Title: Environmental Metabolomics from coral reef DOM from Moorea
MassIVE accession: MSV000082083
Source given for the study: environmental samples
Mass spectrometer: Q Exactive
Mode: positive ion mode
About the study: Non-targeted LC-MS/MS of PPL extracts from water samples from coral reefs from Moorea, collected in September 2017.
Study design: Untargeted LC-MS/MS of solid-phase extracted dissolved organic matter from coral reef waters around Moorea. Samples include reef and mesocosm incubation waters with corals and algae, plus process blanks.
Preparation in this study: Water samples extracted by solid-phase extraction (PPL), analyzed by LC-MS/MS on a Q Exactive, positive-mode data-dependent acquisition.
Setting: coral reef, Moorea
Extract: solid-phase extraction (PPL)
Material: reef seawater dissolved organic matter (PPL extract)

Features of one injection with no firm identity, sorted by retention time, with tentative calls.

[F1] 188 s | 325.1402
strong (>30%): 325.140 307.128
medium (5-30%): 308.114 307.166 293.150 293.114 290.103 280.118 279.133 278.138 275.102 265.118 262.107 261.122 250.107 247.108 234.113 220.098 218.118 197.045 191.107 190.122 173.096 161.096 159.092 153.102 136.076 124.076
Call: By mass alone: 159.092 C10H11N2+, 153.102 C8H13N2O+, 136.076 C8H10NO+, 124.076 C7H10NO+. Often a marker: 159.092 (tryptophan immonium), 136.076 (tyrosine immonium); isomers are possible.

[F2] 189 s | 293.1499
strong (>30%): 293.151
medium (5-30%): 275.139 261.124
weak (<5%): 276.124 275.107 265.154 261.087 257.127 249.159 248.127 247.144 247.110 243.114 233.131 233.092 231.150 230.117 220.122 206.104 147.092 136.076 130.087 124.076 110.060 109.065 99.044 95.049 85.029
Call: By mass alone: 147.092 C9H11N2+, 136.076 C8H10NO+, 130.087 C6H12NO2+, 124.076 C7H10NO+, 110.060 C6H8NO+, 109.065 C7H9O+, 99.044 C5H7O2+, 95.049 C6H7O+, 85.029 C4H5O2+. Often a marker: 136.076 (tyrosine immonium); isomers are possible.

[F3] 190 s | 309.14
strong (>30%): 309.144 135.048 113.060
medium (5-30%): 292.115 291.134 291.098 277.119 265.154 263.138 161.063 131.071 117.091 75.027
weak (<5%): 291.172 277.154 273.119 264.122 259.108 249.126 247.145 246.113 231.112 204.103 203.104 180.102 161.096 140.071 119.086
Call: Not annotated.

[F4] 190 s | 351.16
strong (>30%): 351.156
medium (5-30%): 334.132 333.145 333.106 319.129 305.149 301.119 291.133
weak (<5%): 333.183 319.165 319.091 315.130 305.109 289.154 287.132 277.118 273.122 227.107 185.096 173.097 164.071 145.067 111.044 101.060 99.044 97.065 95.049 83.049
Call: Reads as calcium adduct ion (CaC16H27N2O4+). Estimated probability 0.59.

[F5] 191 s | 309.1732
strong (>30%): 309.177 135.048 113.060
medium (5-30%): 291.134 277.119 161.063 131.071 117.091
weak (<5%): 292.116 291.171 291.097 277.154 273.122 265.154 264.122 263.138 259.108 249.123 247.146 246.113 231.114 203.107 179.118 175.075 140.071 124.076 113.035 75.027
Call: By mass alone: 131.071 C6H11O3+, 117.091 C6H13O2+.

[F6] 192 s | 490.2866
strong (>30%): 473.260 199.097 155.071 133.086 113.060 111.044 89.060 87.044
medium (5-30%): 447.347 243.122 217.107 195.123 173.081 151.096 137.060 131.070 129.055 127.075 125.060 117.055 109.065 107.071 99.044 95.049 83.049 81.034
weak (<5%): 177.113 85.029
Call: By mass alone: 173.081 C8H13O4+, 155.071 C8H11O3+, 151.096 C6H15O4+, 137.060 C8H9O2+, 133.086 C6H13O3+, 131.070 C6H11O3+, 129.055 C6H9O3+, 127.075 C7H11O2+, 125.060 C7H9O2+, 117.055 C5H9O3+, 113.060 C6H9O2+, 111.044 C6H7O2+, 109.065 C7H9O+, 107.071 C4H11O3+, 99.044 C5H7O2+, 95.049 C6H7O+, 89.060 C4H9O2+, 87.044 C4H7O2+, 83.049 C5H7O+, 81.034 C5H5O+. Often a marker: 133.086 (polyethylene glycol unit), 89.060 (polyethylene glycol unit); isomers are possible.

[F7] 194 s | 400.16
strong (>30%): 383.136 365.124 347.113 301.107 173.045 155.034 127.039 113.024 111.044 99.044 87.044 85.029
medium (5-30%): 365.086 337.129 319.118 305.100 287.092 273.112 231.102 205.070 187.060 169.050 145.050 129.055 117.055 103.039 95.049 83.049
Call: By mass alone: 173.045 C7H9O5+, 169.050 C8H9O4+, 155.034 C7H7O4+, 145.050 C6H9O4+, 129.055 C6H9O3+, 127.039 C6H7O3+, 117.055 C5H9O3+, 113.024 C5H5O3+, 111.044 C6H7O2+, 103.039 C4H7O3+, 99.044 C5H7O2+, 95.049 C6H7O+, 87.044 C4H7O2+, 85.029 C4H5O2+, 83.049 C5H7O+.

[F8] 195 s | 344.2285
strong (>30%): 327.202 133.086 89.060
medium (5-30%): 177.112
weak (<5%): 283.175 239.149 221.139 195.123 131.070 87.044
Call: By mass alone: 133.086 C6H13O3+, 89.060 C4H9O2+. Often a marker: 133.086 (polyethylene glycol unit), 89.060 (polyethylene glycol unit); isomers are possible. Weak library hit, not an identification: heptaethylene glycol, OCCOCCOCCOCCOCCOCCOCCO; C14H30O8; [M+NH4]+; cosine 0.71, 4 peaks.

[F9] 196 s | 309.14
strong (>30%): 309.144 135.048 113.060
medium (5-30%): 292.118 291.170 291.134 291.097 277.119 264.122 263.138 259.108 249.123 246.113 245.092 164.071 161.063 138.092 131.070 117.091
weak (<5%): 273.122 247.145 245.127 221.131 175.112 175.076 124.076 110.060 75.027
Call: By mass alone: 138.092 C8H12NO+.

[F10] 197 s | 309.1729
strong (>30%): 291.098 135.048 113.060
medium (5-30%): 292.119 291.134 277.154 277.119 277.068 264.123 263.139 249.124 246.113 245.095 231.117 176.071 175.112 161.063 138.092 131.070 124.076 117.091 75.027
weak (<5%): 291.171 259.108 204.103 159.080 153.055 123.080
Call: By mass alone: 138.092 C8H12NO+, 131.070 C6H11O3+, 124.076 C7H10NO+, 117.091 C6H13O2+.

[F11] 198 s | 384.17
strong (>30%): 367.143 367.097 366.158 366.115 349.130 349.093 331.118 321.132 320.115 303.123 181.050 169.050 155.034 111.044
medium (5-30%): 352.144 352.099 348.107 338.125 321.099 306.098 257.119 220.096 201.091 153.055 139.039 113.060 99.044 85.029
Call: By mass alone: 169.050 C8H9O4+, 155.034 C7H7O4+, 153.055 C8H9O3+, 139.039 C7H7O3+, 113.060 C6H9O2+, 111.044 C6H7O2+, 99.044 C5H7O2+, 85.029 C4H5O2+.

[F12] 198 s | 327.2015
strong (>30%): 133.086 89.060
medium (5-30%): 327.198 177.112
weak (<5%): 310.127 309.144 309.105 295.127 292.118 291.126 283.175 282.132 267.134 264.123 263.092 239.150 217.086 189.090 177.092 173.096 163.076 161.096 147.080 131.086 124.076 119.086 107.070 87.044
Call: By mass alone: 133.086 C6H13O3+, 89.060 C4H9O2+. Often a marker: 133.086 (polyethylene glycol unit), 89.060 (polyethylene glycol unit); isomers are possible.

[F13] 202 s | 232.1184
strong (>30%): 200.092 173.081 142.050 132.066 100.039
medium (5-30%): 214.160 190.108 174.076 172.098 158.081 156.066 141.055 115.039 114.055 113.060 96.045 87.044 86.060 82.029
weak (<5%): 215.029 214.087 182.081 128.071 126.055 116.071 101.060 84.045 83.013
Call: By mass alone: 174.076 C7H12NO4+, 173.081 C8H13O4+, 158.081 C7H12NO3+, 156.066 C7H10NO3+, 142.050 C6H8NO3+, 141.055 C7H9O3+, 132.066 C5H10NO3+, 115.039 C5H7O3+, 114.055 C5H8NO2+, 113.060 C6H9O2+, 100.039 C4H6NO2+, 96.045 C5H6NO+, 87.044 C4H7O2+, 86.060 C4H8NO+, 82.029 C4H4NO+.

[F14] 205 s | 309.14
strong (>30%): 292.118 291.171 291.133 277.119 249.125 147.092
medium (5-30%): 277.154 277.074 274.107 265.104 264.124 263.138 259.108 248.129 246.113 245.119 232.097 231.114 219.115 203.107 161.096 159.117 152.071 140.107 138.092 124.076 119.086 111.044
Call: Likely metal adduct ion. Estimated probability 0.54.

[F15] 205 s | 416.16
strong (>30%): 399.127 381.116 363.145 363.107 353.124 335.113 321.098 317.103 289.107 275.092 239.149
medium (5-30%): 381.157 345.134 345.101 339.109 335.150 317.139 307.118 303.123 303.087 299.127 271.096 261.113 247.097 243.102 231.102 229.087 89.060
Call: By mass alone: 89.060 C4H9O2+. Often a marker: 89.060 (polyethylene glycol unit); isomers are possible.
